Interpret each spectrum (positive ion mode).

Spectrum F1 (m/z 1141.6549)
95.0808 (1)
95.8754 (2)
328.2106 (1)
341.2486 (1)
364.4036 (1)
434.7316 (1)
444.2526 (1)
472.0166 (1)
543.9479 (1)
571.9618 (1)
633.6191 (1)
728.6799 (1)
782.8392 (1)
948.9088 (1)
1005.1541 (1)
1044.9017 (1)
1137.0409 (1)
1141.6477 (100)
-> Tentative composition C50H102NaO26+. Another ion of the same compound would help confirm this. RT 5.3 min.

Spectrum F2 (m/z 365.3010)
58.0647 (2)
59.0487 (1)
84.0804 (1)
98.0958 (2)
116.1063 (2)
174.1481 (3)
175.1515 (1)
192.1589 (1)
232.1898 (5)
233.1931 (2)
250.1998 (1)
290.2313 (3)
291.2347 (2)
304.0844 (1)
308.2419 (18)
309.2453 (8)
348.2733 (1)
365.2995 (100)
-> Fragments with one fitting formula: 174.1481 C9H20NO2+, 116.1063 C6H14NO+, 98.0958 C6H12N+, 58.0647 C3H8N+. RT 5.9 min.

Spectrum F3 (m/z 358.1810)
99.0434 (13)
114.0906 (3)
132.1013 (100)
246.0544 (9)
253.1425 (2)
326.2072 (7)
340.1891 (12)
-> Formula candidates: C21H25FNO3+, score 0.69; C24H24NO2+, score 0.12. Under C21H25FNO3+: fragments: 246.0544 C13H9FNO3+, 132.1013 C6H14NO2+, 99.0434 C5H7O2+. RT 5.5 min.

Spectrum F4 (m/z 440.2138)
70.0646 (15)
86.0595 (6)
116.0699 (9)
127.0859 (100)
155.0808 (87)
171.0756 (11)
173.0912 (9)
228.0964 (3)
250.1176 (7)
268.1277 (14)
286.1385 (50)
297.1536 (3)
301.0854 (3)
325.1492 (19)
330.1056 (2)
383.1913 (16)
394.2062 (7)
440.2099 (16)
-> [M+H]+ of C19H29N5O7; probably NCC(=O)N1CCCC1C(=O)N1CC(O)CC1C(=O)NCC(=O)N1CCCC1C(=O)O or a near isomer. RT 1.4 min.
Chance of each structure for C19H29N5O7 [M+H]+: NCC(=O)N1CCCC1C(=O)N1CC(O)CC1C(=O)NCC(=O)N1CCCC1C(=O)O (0.72) | none of these (0.28)
Assigned peaks: 440.2099 = C19H30N5O7+ (precursor) | 394.2062 = C18H28N5O5+ | 383.1913 = C17H27N4O6+ | 325.1492 = C14H21N4O5+ | 286.1385 = C12H20N3O5+ | 268.1277 = C12H18N3O4+ | 250.1176 = C12H16N3O3+ | 173.0912 = C7H13N2O3+ | 171.0756 = C7H11N2O3+ | 155.0808 = C7H11N2O2+ | 127.0859 = C6H11N2O+ | 116.0699 = C5H10NO2+ | 86.0595 = C4H8NO+ | 70.0646 = C4H8N+

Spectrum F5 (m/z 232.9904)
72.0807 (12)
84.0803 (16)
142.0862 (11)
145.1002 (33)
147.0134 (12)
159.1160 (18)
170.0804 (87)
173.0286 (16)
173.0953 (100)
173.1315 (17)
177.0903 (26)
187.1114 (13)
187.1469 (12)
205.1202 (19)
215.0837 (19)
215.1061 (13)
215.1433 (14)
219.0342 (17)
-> Not annotated. RT 0.6 min.

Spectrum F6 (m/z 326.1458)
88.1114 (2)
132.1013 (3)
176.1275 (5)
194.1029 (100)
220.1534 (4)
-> Mass differences fit C5H8O4 to 194.1029. RT 1.5 min.

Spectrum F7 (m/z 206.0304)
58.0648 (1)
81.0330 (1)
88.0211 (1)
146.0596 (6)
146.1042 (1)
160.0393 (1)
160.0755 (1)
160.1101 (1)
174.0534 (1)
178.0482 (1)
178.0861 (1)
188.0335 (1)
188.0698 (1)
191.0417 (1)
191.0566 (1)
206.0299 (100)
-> Composition C7H12NO2S2+; not identified further. Another ion of the same compound would help confirm this. RT 1.8 min.

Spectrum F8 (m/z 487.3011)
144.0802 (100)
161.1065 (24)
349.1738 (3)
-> Fragments with one fitting formula: 161.1065 C10H13N2+, 144.0802 C10H10N+. RT 2.9 min.

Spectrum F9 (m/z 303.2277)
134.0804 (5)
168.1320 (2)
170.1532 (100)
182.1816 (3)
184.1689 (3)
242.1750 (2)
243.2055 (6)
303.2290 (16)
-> Likely formula C15H30N2O4 ([M+H]+, ion C15H31N2O4+). RT 5.6 min.
Chance of each structure for C15H30N2O4 [M+H]+: CCCCCCCC(=O)NCCN(CCO)CCC(=O)O (0.11) | CCCCCCCC(=O)NCCN(CCO)C(C)C(=O)O (0.03) | none of these (0.86)
Assigned peaks: 303.2290 = C15H31N2O4+ (precursor) | 243.2055 = C13H27N2O2+ | 170.1532 = C10H20NO+ | 134.0804 = C5H12NO3+

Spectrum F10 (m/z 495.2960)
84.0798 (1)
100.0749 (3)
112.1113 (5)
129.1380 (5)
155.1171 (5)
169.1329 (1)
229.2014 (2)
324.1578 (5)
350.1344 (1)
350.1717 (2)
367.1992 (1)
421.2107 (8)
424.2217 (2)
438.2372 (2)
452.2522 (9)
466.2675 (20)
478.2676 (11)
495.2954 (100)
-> Likely formula C28H38N4O4 ([M+H]+, ion C28H39N4O4+). RT 5.6 min.
Chance of each structure for C28H38N4O4 [M+H]+: O=C1CC2NCCCNCCCCN(CCCN1)C(=O)CCc1ccc(O)c(c1)Oc1ccc2cc1 (in silico) (0.11) | O=C1CC(c2ccc(O)cc2)NCCCNCCCCN(C(=O)C=Cc2ccc(O)cc2)CCCN1 (0.04) | O=C1CC2NCCCNCCCCN(CCCN1)C(=O)C(Cc1ccc(O)cc1)c1cc2ccc1O (in silico) (0.03) | none of these (0.82)
Assigned peaks: 495.2954 = C28H39N4O4+ (precursor) | 478.2676 = C28H36N3O4+ | 466.2675 = C27H36N3O4+ | 452.2522 = C26H34N3O4+ | 438.2372 = C25H32N3O4+ | 424.2217 = C24H30N3O4+ | 421.2107 = C25H29N2O4+ | 367.1992 = C22H27N2O3+ | 324.1578 = C20H22NO3+ | 229.2014 = C11H25N4O+ | 169.1329 = C9H17N2O+ | 155.1171 = C8H15N2O+ | 129.1380 = C7H17N2+ | 112.1113 = C7H14N+ | 100.0749 = C5H10NO+ | 84.0798 = C5H10N+

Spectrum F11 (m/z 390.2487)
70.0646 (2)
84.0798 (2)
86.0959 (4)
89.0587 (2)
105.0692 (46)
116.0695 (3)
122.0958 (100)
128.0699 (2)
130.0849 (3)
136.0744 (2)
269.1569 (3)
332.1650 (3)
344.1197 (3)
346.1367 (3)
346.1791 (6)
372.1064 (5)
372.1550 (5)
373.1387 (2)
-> Fragments with one fitting formula: 122.0958 C8H12N+, 105.0692 C8H9+. Formula candidates: C19H36NO7+, score 0.50. RT 2.1 min.

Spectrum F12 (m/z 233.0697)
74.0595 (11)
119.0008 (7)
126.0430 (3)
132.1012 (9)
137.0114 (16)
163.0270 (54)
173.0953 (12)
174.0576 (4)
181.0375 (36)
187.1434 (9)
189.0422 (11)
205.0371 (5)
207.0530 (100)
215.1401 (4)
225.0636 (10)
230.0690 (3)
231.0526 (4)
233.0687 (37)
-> Likely calcium adduct ion: CaC8H17O5+. RT 1.6 min.

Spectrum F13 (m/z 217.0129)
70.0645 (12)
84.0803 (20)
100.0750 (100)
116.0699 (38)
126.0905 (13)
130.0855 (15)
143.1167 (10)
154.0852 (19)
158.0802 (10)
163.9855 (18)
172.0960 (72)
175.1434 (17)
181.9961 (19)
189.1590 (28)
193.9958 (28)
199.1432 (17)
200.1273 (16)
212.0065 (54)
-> No annotation. RT 0.6 min.

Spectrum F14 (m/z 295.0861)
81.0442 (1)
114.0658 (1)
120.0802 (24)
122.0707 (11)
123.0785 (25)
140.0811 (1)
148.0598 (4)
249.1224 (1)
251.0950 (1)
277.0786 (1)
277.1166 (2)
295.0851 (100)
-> Tentative composition C12H15N4O3S+. RT 1.7 min.
Chance of each structure for C12H14N4O3S [M+H]+: Cc1ncc(Cn2c(C)c(CC(=O)O)sc2=O)c(N)n1 (in silico) (0.13) | none of these (0.87)
Assigned peaks: 295.0851 = C12H15N4O3S+ (precursor) | 123.0785 = C6H9N3+• | 122.0707 = C6H8N3+ | 120.0802 = C8H10N+

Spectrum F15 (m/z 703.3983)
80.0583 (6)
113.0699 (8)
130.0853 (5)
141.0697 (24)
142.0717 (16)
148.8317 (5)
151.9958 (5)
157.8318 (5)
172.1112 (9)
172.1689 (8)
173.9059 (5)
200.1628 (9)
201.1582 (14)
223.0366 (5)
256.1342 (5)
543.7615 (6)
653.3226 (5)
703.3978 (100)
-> Fragments with one fitting formula: 172.1689 C10H22NO+, 172.1112 C12H14N+, 130.0853 C6H12NO2+. RT 4.5 min.

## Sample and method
Source given for the study: environmental samples
Acquired on: LTQ Orbitrap Elite
Study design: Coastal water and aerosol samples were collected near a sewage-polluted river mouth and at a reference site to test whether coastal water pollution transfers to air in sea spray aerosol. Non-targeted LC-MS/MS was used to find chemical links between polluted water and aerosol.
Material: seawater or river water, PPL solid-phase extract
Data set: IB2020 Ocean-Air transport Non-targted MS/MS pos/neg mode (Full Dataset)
